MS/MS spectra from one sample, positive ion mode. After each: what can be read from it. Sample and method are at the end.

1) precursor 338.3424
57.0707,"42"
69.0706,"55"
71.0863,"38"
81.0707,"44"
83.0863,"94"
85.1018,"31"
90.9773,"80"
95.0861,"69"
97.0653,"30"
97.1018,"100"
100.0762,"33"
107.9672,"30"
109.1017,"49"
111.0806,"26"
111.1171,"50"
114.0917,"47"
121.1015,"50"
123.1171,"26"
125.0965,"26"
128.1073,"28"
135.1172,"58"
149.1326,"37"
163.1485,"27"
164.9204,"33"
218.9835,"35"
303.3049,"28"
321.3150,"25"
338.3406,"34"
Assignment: C22H44NO+; most likely C22H43NO as [M+H]+. No structure assigned. Likely class: Fatty Acyls. RT 20.1 min.
Assigned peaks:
  m/z 338.3406 C22H44NO+ precursor
  m/z 303.3049 C22H39+ (loss of H2O + NH3)
  m/z 163.1485 C12H19+
  m/z 149.1326 C11H17+
  m/z 135.1172 C10H15+
  m/z 128.1073 C7H14NO+
  m/z 125.0965 C8H13O+
  m/z 121.1015 C9H13+
  m/z 114.0917 C6H12NO+
  m/z 111.1171 C8H15+
  m/z 111.0806 C7H11O+
  m/z 109.1017 C8H13+
  m/z 100.0762 C5H10NO+
  m/z 97.1018 C7H13+
  m/z 97.0653 C6H9O+
  m/z 95.0861 C7H11+
  m/z 85.1018 C6H13+
  m/z 83.0863 C6H11+
  m/z 81.0707 C6H9+
  m/z 71.0863 C5H11+
  m/z 69.0706 C5H9+
  m/z 57.0707 C4H9+

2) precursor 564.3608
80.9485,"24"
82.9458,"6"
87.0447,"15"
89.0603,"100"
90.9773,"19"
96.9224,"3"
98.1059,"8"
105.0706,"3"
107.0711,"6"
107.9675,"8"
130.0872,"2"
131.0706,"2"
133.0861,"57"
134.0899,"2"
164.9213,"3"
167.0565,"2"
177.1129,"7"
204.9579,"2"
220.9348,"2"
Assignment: [M+NH4]+ of C24H50O13; probably dodecaethylene glycol, OCCOCCOCCOCCOCCOCCOCCOCCOCCOCCOCCOCCO or a near isomer. Likely class: Organooxygen compounds. RT 20.2 min.
Assigned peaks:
  m/z 177.1129 C8H17O4+
  m/z 133.0861 C6H13O3+
  m/z 107.0711 C4H11O3+
  m/z 89.0603 C4H9O2+
  m/z 87.0447 C4H7O2+
Structure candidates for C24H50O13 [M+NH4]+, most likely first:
  dodecaethylene glycol, OCCOCCOCCOCCOCCOCCOCCOCCOCCOCCOCCOCCO, p=0.46
  something else, p=0.54

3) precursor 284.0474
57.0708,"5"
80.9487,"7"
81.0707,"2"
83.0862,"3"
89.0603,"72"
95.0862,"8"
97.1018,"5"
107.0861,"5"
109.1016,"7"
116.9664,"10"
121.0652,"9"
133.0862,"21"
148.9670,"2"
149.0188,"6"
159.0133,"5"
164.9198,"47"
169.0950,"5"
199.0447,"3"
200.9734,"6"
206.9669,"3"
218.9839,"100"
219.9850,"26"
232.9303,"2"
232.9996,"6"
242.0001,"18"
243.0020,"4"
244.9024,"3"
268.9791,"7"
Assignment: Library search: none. Formula: undetermined. RT 20.2 min.

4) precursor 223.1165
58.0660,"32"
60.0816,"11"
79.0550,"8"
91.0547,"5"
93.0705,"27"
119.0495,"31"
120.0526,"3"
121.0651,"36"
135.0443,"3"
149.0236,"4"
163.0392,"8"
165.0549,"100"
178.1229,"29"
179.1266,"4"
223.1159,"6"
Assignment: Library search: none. Formula: undetermined. Fragments with one fitting formula: 121.0651 C8H9O+, 93.0705 C7H9+, 79.0550 C6H7+, 60.0816 C3H10N+, 58.0660 C3H8N+. RT 20.2 min.

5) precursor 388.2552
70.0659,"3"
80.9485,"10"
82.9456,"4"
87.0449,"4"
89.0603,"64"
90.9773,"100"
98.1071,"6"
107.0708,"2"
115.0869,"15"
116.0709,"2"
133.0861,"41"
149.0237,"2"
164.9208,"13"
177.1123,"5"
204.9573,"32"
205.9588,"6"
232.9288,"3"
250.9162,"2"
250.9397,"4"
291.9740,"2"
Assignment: Tentative composition C16H38NO9+. Much of the strong signal is not assigned to this ion. RT 20.1 min.

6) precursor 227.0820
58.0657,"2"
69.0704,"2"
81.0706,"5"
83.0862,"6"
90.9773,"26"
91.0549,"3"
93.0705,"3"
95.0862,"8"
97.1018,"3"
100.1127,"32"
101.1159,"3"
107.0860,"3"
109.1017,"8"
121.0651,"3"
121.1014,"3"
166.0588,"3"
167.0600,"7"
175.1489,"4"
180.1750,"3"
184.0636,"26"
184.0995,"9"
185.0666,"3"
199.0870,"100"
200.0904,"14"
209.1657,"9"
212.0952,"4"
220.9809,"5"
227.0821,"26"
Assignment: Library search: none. Formula: undetermined. Precursor loses CO to 199.0870. Fragments with one fitting formula: 109.1017 C8H13+, 95.0862 C7H11+, 83.0862 C6H11+. RT 20.2 min.

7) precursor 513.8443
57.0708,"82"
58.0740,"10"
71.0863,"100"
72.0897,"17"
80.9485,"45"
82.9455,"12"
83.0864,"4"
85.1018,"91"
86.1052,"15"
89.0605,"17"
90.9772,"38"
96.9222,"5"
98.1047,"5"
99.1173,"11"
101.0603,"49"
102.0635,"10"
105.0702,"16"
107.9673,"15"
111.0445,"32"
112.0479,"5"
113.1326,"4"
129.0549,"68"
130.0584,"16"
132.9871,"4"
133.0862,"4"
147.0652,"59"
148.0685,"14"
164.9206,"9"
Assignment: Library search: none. Formula: undetermined. Fragments with one fitting formula: 129.0549 C6H9O3+, 111.0445 C6H7O2+, 105.0702 C8H9+, 101.0603 C5H9O2+, 99.1173 C7H15+, 89.0605 C4H9O2+, 85.1018 C6H13+, 71.0863 C5H11+. RT 20.2 min.

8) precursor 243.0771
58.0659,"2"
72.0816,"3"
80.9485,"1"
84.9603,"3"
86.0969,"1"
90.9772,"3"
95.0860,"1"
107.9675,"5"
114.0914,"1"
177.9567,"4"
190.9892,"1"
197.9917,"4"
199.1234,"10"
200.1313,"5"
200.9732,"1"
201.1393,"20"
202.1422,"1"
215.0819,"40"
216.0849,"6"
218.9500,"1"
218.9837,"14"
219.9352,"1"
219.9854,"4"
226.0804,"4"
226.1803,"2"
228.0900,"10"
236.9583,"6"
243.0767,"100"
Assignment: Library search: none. Formula: undetermined. Precursor loses CO to 215.0819. Fragments with one fitting formula: 58.0659 C3H8N+. RT 20.2 min.

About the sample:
Sample origin: Mus musculus
Instrument: Q Exactive Plus
Material: cells
Strain: Neuro-2a
Treatment: imidacloprid
Dataset: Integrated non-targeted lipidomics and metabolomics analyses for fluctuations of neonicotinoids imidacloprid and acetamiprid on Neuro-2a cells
